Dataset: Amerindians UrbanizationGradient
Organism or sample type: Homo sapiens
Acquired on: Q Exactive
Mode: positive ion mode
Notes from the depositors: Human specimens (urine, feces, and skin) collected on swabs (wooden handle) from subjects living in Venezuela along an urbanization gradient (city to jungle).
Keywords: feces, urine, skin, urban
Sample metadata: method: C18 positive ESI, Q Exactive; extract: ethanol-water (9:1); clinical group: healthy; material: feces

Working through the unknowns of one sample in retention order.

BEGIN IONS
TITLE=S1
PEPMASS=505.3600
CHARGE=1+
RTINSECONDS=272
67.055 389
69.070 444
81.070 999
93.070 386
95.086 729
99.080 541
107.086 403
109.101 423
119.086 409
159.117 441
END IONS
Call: Low-mass fragments fit 159.117 C12H15+, 119.086 C9H11+, 109.101 C8H13+, 107.086 C8H11+, 95.086 C7H11+, 93.070 C7H9+, 81.070 C6H9+, 69.070 C5H9+, 67.055 C5H7+.

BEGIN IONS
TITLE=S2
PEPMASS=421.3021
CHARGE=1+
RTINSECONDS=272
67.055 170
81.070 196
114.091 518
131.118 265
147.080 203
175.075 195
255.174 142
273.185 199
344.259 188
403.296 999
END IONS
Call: Ion C24H41N2O4+, likely [M+H]+ of C24H40N2O4; structure open.
Fragment ions: 67.055 C5H7+ | 81.070 C6H9+ | 114.091 C6H12NO+ | 131.118 C6H15N2O+ | 147.080 C10H11O+ | 175.075 C11H11O2+ | 273.185 C18H25O2+ | 344.259 C22H34NO2+ | 403.296 C24H39N2O3+

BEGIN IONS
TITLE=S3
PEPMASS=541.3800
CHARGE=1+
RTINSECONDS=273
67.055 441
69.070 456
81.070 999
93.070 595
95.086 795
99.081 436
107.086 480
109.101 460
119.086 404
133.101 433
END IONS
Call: Candidate ion formulas, none certain: C34H54O3P+ (100% of fragment height). Low-mass fragments fit 119.086 C9H11+, 109.101 C8H13+, 107.086 C8H11+, 95.086 C7H11+, 93.070 C7H9+, 81.070 C6H9+, 69.070 C5H9+, 67.055 C5H7+.

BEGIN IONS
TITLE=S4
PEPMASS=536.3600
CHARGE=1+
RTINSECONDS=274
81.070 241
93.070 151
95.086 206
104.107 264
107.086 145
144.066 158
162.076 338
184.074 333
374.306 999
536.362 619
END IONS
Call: Candidate ion formulas, none certain: C30H50NO7+ (100% of fragment height). Mass differences fit C6H10O5 to 374.306. Low-mass fragments fit 144.066 C6H10NO3+, 107.086 C8H11+, 104.107 C5H14NO+, 95.086 C7H11+, 93.070 C7H9+, 81.070 C6H9+. Often a marker: 104.107 (choline); isomers are possible.

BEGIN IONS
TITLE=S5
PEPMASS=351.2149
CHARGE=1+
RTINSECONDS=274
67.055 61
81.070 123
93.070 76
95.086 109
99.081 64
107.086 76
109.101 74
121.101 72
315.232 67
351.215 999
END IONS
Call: Best ion formula, uncertain: C18H32NaO5+.
Fragment ions: 67.055 C5H7+ | 81.070 C6H9+ | 93.070 C7H9+ | 95.086 C7H11+ | 99.081 C6H11O+ | 107.086 C8H11+ | 109.101 C8H13+ | 351.215 precursor

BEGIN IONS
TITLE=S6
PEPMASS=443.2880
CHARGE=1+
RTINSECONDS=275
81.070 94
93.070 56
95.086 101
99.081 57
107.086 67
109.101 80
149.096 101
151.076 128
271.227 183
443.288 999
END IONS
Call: Low-mass fragments fit 109.101 C8H13+, 107.086 C8H11+, 95.086 C7H11+, 93.070 C7H9+, 81.070 C6H9+.

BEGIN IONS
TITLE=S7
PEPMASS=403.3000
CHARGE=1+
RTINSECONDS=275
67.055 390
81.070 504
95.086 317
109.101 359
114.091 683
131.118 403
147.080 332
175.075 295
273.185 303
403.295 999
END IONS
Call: Low-mass fragments fit 109.101 C8H13+, 95.086 C7H11+, 81.070 C6H9+, 67.055 C5H7+.

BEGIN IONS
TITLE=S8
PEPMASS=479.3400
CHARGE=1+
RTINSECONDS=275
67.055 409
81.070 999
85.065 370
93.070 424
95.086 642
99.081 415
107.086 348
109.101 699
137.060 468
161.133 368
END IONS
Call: Ion C28H47O6+, likely [M+H]+ of C28H46O6; structure open.
Fragment ions: 67.055 C5H7+ | 81.070 C6H9+ | 85.065 C5H9O+ | 93.070 C7H9+ | 95.086 C7H11+ | 99.081 C6H11O+ | 107.086 C8H11+ | 109.101 C8H13+ | 137.060 C8H9O2+ | 161.133 C12H17+

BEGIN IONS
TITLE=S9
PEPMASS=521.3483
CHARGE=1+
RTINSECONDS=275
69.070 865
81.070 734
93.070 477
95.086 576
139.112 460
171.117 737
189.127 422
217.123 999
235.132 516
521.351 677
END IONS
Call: Best ion formula, uncertain: C30H49O7+. This ion alone may not settle the call.
Fragment ions: 69.070 C5H9+ | 81.070 C6H9+ | 93.070 C7H9+ | 95.086 C7H11+ | 139.112 C9H15O+ | 171.117 C13H15+ | 189.127 C13H17O+ | 217.123 C14H17O2+ | 235.132 C14H19O3+ | 521.351 precursor

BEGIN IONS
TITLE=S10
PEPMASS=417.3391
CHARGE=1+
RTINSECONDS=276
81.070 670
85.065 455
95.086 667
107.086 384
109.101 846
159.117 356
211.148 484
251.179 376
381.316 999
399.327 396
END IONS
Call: Ion C27H45O3+, likely [M+H-2H2O]+ of C27H48O5; structure open. Likely class: Steroids and steroid derivatives.
Candidates for C27H48O5 [M+H-2H2O]+, with the chance of each: CC(CO)CC(O)CC(C)C1CCC2C3C(O)CC4CC(O)CCC4(C)C3CC(O)C12C: 6% | Latimerol, CC(CCCC(CO)CO)C1CCC2C3C(O)CC4CC(O)CCC4(C)C3CC(O)C12C: 5% | 5beta-Bufol, CC(CCCC(C)(O)CO)C1CCC2C3C(O)CC4CC(O)CCC4(C)C3CC(O)C12C: 4% | none of these: 85%
Fragment ions: 81.070 C6H9+ | 85.065 C5H9O+ | 95.086 C7H11+ | 107.086 C8H11+ | 109.101 C8H13+ | 159.117 C12H15+ | 211.148 C16H19+ | 381.316 C27H41O+ | 399.327 C27H43O2+

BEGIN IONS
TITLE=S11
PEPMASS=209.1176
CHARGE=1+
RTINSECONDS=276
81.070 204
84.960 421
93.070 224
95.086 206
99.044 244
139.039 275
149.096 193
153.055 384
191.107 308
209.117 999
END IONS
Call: Ion formula C12H17O3+; adduct and structure open.
Fragment ions: 81.070 C6H9+ | 93.070 C7H9+ | 95.086 C7H11+ | 99.044 C5H7O2+ | 139.039 C7H7O3+ | 149.096 C10H13O+ | 153.055 C8H9O3+ | 191.107 C12H15O2+ | 209.117 precursor

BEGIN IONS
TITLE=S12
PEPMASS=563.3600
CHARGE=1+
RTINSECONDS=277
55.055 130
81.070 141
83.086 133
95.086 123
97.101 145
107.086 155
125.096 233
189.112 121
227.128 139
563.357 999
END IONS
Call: Candidate ion formulas, none certain: C32H51O8+ (96% of fragment height). Low-mass fragments fit 107.086 C8H11+, 97.101 C7H13+, 95.086 C7H11+, 83.086 C6H11+, 81.070 C6H9+, 55.055 C4H7+.

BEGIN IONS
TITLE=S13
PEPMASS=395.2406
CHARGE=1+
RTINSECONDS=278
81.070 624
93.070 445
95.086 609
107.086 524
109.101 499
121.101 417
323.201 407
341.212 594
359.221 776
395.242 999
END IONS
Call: Ion C20H36NaO6+, likely [M+Na]+ of C20H36O6; structure open. This scan alone may not settle the call.
Fragment ions: 81.070 C6H9+ | 93.070 C7H9+ | 95.086 C7H11+ | 107.086 C8H11+ | 109.101 C8H13+ | 395.242 precursor

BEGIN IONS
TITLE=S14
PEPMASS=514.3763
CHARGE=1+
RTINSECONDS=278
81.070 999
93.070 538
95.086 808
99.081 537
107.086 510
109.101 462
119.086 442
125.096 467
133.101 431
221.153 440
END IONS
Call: Candidate ion formulas, none certain: C28H52NO7+ (96% of fragment height). Low-mass fragments fit 119.086 C9H11+, 109.101 C8H13+, 107.086 C8H11+, 95.086 C7H11+, 93.070 C7H9+, 81.070 C6H9+.

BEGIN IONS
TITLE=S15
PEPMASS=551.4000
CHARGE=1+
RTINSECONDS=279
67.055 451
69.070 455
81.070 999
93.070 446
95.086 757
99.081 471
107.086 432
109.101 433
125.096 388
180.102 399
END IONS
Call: Low-mass fragments fit 109.101 C8H13+, 107.086 C8H11+, 95.086 C7H11+, 93.070 C7H9+, 81.070 C6H9+, 69.070 C5H9+, 67.055 C5H7+.

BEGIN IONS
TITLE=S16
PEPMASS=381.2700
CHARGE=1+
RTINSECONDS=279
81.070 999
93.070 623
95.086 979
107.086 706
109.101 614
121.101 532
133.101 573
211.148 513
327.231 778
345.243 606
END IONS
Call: Low-mass fragments fit 109.101 C8H13+, 107.086 C8H11+, 95.086 C7H11+, 93.070 C7H9+, 81.070 C6H9+.

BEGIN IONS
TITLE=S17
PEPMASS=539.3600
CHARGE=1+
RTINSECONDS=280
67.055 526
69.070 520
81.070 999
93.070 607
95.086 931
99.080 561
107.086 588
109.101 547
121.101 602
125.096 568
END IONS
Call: Best ion formula, uncertain: C30H51O8+. This ion alone may not settle the call.
Fragment ions: 67.055 C5H7+ | 69.070 C5H9+ | 81.070 C6H9+ | 93.070 C7H9+ | 95.086 C7H11+ | 99.080 C6H11O+ | 107.086 C8H11+ | 109.101 C8H13+ | 125.096 C8H13O+

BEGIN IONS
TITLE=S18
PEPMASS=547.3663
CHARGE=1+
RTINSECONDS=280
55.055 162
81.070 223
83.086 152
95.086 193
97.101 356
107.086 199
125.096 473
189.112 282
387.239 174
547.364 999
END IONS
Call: Low-mass fragments fit 107.086 C8H11+, 97.101 C7H13+, 95.086 C7H11+, 83.086 C6H11+, 81.070 C6H9+, 55.055 C4H7+.

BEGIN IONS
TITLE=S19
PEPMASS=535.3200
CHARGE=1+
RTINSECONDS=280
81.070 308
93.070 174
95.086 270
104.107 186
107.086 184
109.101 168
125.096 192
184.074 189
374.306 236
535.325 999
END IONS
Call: Candidate ion formulas, none certain: C29H47N2O5S+ (100% of fragment height). Low-mass fragments fit 109.101 C8H13+, 107.086 C8H11+, 104.107 C5H14NO+, 95.086 C7H11+, 93.070 C7H9+, 81.070 C6H9+. Often a marker: 104.107 (choline); isomers are possible.

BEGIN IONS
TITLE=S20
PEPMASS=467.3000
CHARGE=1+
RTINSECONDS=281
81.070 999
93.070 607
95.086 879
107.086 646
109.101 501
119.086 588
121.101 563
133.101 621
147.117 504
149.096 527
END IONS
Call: Best ion formula, uncertain: C26H43O7+.
Fragment ions: 81.070 C6H9+ | 93.070 C7H9+ | 95.086 C7H11+ | 107.086 C8H11+ | 109.101 C8H13+ | 119.086 C9H11+ | 147.117 C11H15+ | 149.096 C10H13O+

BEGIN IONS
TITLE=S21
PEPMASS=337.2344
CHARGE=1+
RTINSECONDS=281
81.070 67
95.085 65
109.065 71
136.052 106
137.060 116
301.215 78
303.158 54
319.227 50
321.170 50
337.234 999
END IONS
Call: Ion C18H34NaO4+, likely [M+Na]+ of C18H34O4; structure open. This scan alone may not settle the call.
Fragment ions: 81.070 C6H9+ | 95.085 C7H11+ | 109.065 C7H9O+ | 137.060 C8H9O2+ | 337.234 precursor

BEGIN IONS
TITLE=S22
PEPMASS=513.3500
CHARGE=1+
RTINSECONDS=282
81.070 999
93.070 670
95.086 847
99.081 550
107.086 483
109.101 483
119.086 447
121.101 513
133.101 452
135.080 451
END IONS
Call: Low-mass fragments fit 119.086 C9H11+, 109.101 C8H13+, 107.086 C8H11+, 95.086 C7H11+, 93.070 C7H9+, 81.070 C6H9+.

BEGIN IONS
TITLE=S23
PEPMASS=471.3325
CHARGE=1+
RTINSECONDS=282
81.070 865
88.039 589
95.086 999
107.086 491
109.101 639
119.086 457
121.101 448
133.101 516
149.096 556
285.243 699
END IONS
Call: Low-mass fragments fit 119.086 C9H11+, 109.101 C8H13+, 107.086 C8H11+, 95.086 C7H11+, 88.039 C3H6NO2+, 81.070 C6H9+.

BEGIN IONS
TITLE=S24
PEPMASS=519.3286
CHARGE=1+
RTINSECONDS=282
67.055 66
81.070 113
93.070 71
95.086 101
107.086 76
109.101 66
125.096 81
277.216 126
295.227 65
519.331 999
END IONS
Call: Best ion formula, uncertain: C30H47O7+. This scan alone may not settle the call.
Candidates for C30H46O7 [M+H]+, with the chance of each: Cucurbitacin F, CC(C)(O)C=CC(=O)C(C)(O)C1C(O)CC2(C)C3CC=C4C(CC(O)C(O)C4(C)C)C3(C)C(=O)CC12C: 30% | none of these: 70%
Fragment ions: 67.055 C5H7+ | 81.070 C6H9+ | 93.070 C7H9+ | 95.086 C7H11+ | 107.086 C8H11+ | 109.101 C8H13+ | 125.096 C8H13O+ | 277.216 C18H29O2+ | 295.227 C18H31O3+ | 519.331 precursor

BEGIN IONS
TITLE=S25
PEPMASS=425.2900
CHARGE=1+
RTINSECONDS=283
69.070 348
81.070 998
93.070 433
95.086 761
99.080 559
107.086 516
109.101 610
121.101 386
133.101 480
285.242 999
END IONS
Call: Ion C24H41O6+, likely [M+H]+ of C24H40O6; structure open.
Candidates for C24H40O6 [M+H]+, with the chance of each: muqubilone, CC(=O)CCCC(C)(C)C(=O)CCC(C)=CCCC1(C)CCC(C(C)C(=O)O)OO1: 23% | CCC1C(CCCCCCC2(C)CC(C)(CC(=O)O)OO2)C2C(O)C(O)C=C(C)C12: 4% | none of these: 73%
Fragment ions: 69.070 C5H9+ | 81.070 C6H9+ | 93.070 C7H9+ | 95.086 C7H11+ | 99.080 C6H11O+ | 107.086 C8H11+ | 109.101 C8H13+ | 285.242 C17H33O3+

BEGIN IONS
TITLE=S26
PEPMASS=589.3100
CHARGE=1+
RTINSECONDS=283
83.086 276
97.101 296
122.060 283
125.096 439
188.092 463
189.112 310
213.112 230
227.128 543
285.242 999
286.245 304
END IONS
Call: Low-mass fragments fit 97.101 C7H13+, 83.086 C6H11+.

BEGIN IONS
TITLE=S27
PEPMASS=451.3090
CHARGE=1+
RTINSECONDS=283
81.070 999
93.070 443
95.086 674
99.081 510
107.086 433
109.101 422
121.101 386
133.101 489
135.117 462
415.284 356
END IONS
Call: Ion C26H43O6+, likely [M+H]+ of C26H42O6; structure open.
Fragment ions: 81.070 C6H9+ | 93.070 C7H9+ | 95.086 C7H11+ | 99.081 C6H11O+ | 107.086 C8H11+ | 109.101 C8H13+ | 415.284 C26H39O4+

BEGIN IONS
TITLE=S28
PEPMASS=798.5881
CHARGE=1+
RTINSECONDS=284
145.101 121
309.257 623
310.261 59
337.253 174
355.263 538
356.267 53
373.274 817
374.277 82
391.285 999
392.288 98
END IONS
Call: [2M+NH4]+ of C24H38O4; probably 12-Ketolithocholic acid, CC(CCC(=O)O)C1CCC2C3CCC4CC(O)CCC4(C)C3CC(=O)C12C or a near isomer. Likely class: Steroids and steroid derivatives. This ion alone may not settle the call.
Fragment ions: 145.101 C11H13+ | 309.257 C23H33+ | 337.253 C24H33O+ | 355.263 C24H35O2+ | 373.274 C24H37O3+ | 391.285 C24H39O4+

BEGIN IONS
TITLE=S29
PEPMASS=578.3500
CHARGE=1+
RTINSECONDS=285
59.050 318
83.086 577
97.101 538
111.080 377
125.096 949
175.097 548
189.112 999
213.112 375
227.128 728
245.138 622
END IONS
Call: Best ion formula, uncertain: C28H52NO11+.
Fragment ions: 59.050 C3H7O+ | 83.086 C6H11+ | 97.101 C7H13+ | 111.080 C7H11O+ | 125.096 C8H13O+ | 175.097 C8H15O4+ | 189.112 C9H17O4+ | 213.112 C11H17O4+ | 227.128 C12H19O4+ | 245.138 C12H21O5+

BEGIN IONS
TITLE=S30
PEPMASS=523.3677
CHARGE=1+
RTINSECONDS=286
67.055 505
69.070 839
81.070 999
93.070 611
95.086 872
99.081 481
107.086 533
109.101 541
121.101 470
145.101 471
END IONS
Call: Candidate ion formulas, none certain: C36H47N2O+ (96% of fragment height). Low-mass fragments fit 145.101 C11H13+, 109.101 C8H13+, 107.086 C8H11+, 95.086 C7H11+, 93.070 C7H9+, 81.070 C6H9+, 69.070 C5H9+, 67.055 C5H7+.
